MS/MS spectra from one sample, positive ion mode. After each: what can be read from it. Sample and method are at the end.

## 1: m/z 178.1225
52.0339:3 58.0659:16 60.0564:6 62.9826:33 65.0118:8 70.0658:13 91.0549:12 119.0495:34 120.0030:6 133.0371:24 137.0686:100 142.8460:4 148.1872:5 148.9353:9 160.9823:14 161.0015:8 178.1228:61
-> Best ion formula, uncertain: C11H16NO+. Observed at 0.2 min.

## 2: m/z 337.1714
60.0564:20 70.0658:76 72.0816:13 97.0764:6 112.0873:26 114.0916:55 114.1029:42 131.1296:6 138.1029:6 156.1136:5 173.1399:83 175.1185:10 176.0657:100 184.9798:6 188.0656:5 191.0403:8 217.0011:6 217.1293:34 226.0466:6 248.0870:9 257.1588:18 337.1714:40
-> Likely formula C12H24N4O7 ([M+H]+, ion C12H25N4O7+). A better scan would help confirm this. Observed at 0.4 min.
Peaks: 70.0658 C4H8N+; 72.0816 C4H10N+; 97.0764 C5H9N2+; 112.0873 C5H10N3+; 114.0916 C6H12NO+; 114.1029 C5H12N3+; 131.1296 C5H15N4+; 138.1029 C7H12N3+; 156.1136 C7H14N3O+; 173.1399 C7H17N4O+; 175.1185 C6H15N4O2+; 217.1293 C8H17N4O3+; 337.1714 C12H25N4O7+ (precursor)
Candidates for C12H24N4O7 [M+H]+, with the chance of each: N2-Fructopyranosylarginine, N=C(N)NCCCC(NCC1(O)OCC(O)C(O)C1O)C(=O)O, p=0.09; NC(N)=NCCCC(NCC(=O)C(O)C(O)C(O)CO)C(=O)O, p=0.05; NC(N)=NCCCC(NC1C(O)OC(CO)C(O)C1O)C(=O)O, p=0.03; something else, p=0.83

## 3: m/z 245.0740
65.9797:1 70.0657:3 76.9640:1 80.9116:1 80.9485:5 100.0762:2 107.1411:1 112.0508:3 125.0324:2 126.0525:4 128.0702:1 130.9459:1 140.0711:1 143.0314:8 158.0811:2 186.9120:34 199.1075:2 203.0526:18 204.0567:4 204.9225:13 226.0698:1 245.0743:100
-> Likely formula C7H14N2O6 ([M+Na]+, ion C7H14N2NaO6+). Observed at 0.3 min.

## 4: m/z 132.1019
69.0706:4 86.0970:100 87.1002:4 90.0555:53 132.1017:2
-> Tentatively Leucine, CC(C)CC(N)C(=O)O or a related isomer (C6H13NO2, [M+H]+). Likely class: Carboxylic acids and derivatives. Observed at 0.4 min.
Peaks: 86.0970 C5H12N+ (loss of CH2O2); 90.0555 C3H8NO2+ (loss of C3H6); 132.1017 C6H14NO2+ (precursor)
Candidates for C6H13NO2 [M+H]+, with the chance of each: Leucine, CC(C)CC(N)C(=O)O, p=0.56; Isoleucine, CCC(C)C(N)C(=O)O, p=0.06; something else, p=0.38

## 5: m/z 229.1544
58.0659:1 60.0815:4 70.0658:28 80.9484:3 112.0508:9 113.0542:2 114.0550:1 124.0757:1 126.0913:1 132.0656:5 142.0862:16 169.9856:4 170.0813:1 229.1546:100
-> [M]+ of C11H21N2O3, probably Tmap, CC(C(=O)N1CCCC1C(=O)[O-])[N+](C)(C)C. Observed at 0.3 min.
Peaks: 58.0659 C3H8N+; 60.0815 C3H10N+ protonated trimethylamine; 70.0658 C4H8N+ pyrrolinium (proline/pyrrolidine immonium); 124.0757 C7H10NO+; 132.0656 C5H10NO3+ (loss of C6H11N); 142.0862 C7H12NO2+ (loss of C4H9NO); 170.0813 C8H12NO3+ (loss of C3H9N); 229.1546 C11H21N2O3+ (precursor)
Candidates for C11H20N2O3 [M]+, with the chance of each: Tmap, CC(C(=O)N1CCCC1C(=O)[O-])[N+](C)(C)C, p=0.70; something else, p=0.30

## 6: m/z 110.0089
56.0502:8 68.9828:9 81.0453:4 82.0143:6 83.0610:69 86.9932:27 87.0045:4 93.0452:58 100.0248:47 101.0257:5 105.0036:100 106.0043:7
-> Reads as magnesium adduct ion (MgC3H4NO2+). Observed at 0.2 min.

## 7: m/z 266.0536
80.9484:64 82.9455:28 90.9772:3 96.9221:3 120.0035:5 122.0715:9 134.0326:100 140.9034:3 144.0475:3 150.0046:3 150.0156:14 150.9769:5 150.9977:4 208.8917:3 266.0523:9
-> Best ion formula, uncertain: C9H13KN3O4+. A better scan would help confirm this. Observed at 0.3 min.

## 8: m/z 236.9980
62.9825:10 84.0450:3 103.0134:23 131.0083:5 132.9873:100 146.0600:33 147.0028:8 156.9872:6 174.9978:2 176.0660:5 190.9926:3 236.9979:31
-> Reads as inorganic or metal-containing ion. A better scan would help confirm this. Observed at 0.4 min.

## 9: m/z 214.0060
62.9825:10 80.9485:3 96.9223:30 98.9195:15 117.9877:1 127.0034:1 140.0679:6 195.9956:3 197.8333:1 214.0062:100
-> Reads as inorganic or metal-containing ion. Observed at 0.3 min.

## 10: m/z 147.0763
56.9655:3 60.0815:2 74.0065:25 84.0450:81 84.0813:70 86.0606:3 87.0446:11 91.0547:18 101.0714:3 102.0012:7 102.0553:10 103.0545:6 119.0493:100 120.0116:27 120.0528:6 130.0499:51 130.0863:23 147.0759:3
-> Ion formula C5H11N2O3+; adduct and structure open. Observed at 0.4 min.

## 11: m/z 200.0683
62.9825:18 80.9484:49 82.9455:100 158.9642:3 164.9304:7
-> Ion formula C7H15KNO3+; adduct and structure open. Another ion of the same compound would help confirm this. Some main peaks are unassigned, so the spectrum may be mixed. Observed at 0.3 min.

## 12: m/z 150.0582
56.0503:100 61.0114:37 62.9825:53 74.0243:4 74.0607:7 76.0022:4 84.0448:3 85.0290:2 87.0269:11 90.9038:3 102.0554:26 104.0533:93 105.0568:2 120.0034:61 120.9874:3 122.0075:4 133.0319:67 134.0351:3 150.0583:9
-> [M+H]+ of C5H11NO2S, probably Methionine, CSCCC(N)C(=O)O. Observed at 0.3 min.
Peaks: 56.0503 C3H6N+ (loss of C2H6O2S); 61.0114 C2H5S+ (loss of C3H7NO2); 74.0243 C2H4NO2+ (loss of C3H8S); 74.0607 C3H8NO+ (loss of C2H4OS); 87.0269 C4H7S+ (loss of CH5NO2); 102.0554 C4H8NO2+ (loss of CH4S); 104.0533 C4H10NS+ (loss of CH2O2); 133.0319 C5H9O2S+ (loss of NH3); 150.0583 C5H12NO2S+ (precursor)
Candidates for C5H11NO2S [M+H]+, with the chance of each: Methionine, CSCCC(N)C(=O)O, p=0.89; something else, p=0.11

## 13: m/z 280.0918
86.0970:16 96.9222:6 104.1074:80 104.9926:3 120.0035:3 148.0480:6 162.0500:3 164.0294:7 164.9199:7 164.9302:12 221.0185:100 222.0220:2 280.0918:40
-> [M+Na]+ of C8H20NO6P, probably Glycero-3-phosphocholine, C[N+](C)(C)CCOP(=O)([O-])OCC(O)CO. Likely class: Glycerophospholipids. Observed at 0.3 min.
Peaks: 86.0970 C5H12N+; 104.1074 C5H14NO+ choline; 221.0185 C5H11NaO6P+ from *CCOP(=O)([O-])OCC(O)CO; 280.0918 C8H20NNaO6P+ (precursor)
Candidates for C8H20NO6P [M+Na]+, with the chance of each: Glycero-3-phosphocholine, C[N+](C)(C)CCOP(=O)([O-])OCC(O)CO, p=0.86; beta-glycerylphosphocholine, C[N+](C)(C)CCOP(=O)([O-])OC(CO)CO, p=0.03; something else, p=0.11

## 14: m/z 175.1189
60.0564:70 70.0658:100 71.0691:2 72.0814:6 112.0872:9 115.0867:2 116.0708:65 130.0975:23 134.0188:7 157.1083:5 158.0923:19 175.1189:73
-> Tentatively Arginine, NC(N)=NCCCC(N)C(=O)O (C6H14N4O2, [M+H]+). Observed at 0.3 min.
Peaks: 70.0658 C4H8N+; 72.0814 C4H10N+; 112.0872 C5H10N3+ (loss of CH5NO2); 116.0708 C5H10NO2+ (loss of CH5N3); 130.0975 C5H12N3O+ (loss of CH3NO); 157.1083 C6H13N4O+ (loss of H2O); 158.0923 C6H12N3O2+ (loss of NH3); 175.1189 C6H15N4O2+ (precursor)
Candidates for C6H14N4O2 [M+H]+, with the chance of each: Arginine, NC(N)=NCCCC(N)C(=O)O, p=0.69; something else, p=0.31

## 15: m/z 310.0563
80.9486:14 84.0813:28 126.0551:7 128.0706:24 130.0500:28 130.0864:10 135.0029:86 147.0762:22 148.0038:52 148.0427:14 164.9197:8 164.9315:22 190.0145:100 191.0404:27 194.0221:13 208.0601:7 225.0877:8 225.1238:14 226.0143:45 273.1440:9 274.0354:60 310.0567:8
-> Best ion formula, uncertain: C8H17NNaO8S+. The call may need more than this one scan. Observed at 0.3 min.
Peaks: 84.0813 C5H10N+; 126.0551 C6H8NO2+; 128.0706 C6H10NO2+; 130.0500 C5H8NO3+; 130.0864 C6H12NO2+; 148.0038 C2H7NNaO3S+; 148.0427 C5H10NO2S+; 190.0145 C4H9NNaO4S+; 310.0567 C8H17NNaO8S+ (precursor)
Candidates for C8H17NO8S [M+Na]+, with the chance of each: O=CC(NCCS(=O)(=O)O)C(O)C(O)C(O)CO (in silico), p=0.12; something else, p=0.88

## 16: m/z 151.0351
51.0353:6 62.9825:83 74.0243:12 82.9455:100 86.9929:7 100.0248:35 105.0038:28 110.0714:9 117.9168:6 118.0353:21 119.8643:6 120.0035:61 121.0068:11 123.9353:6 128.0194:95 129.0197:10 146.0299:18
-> Reads as magnesium adduct ion (MgC5H7N2O2+). A better scan would help confirm this. Observed at 0.2 min.

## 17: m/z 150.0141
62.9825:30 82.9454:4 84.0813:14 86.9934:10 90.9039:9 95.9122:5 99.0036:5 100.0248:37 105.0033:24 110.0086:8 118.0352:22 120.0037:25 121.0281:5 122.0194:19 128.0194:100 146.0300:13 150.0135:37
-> Reads as magnesium adduct ion (MgC4H7O3Na+). Observed at 0.2 min.

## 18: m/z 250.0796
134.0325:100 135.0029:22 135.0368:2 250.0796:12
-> Tentatively Deoxycytidine, N=c1ccn(C2CC(O)C(CO)O2)c(O)n1 or a related isomer (C9H13N3O4, [M+Na]+). Observed at 0.3 min.
Peaks: 134.0325 C4H5N3NaO+; 250.0796 C9H13N3NaO4+ (precursor)
Candidates for C9H13N3O4 [M+Na]+, with the chance of each: Deoxycytidine, N=c1ccn(C2CC(O)C(CO)O2)c(O)n1, p=0.49; something else, p=0.51

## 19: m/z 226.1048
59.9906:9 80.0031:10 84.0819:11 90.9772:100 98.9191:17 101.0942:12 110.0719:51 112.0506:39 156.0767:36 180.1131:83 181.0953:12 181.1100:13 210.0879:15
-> Ion formula C9H17NNaO4+; adduct and structure open. Another ion of the same compound would help confirm this. Observed at 0.3 min.

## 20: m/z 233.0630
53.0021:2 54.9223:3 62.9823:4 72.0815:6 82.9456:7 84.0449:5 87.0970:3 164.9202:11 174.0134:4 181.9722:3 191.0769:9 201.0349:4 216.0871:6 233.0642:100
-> Best ion formula, uncertain: C7H14NaO7+. Another ion of the same compound would help confirm this. Observed at 0.3 min.

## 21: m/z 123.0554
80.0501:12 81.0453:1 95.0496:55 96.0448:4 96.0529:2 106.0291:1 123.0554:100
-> Ion formula C6H7N2O+; adduct and structure open. Observed at 0.4 min.

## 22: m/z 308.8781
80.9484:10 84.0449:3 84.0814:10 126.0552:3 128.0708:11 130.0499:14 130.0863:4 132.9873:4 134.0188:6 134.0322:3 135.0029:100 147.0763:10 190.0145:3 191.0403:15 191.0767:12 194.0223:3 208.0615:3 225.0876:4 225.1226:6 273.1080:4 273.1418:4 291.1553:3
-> Fragments with one fitting formula: 84.0814 C5H10N+. Observed at 0.3 min.

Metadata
Organism or sample type: Rattus norvegicus
Instrument: Q Exactive
Extract: methanol-water methanol-water (4:1)
Time: time point 4
Sleep: sleep deprivation
Strain: Sprague Dawley
Latitude and longitude as deposited: 42.06 N, 87.67 W
Material: blood plasma
Method: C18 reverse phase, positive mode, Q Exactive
Treatment: control diet
Dataset: ONR Primary - Stool and Plasma
Keywords: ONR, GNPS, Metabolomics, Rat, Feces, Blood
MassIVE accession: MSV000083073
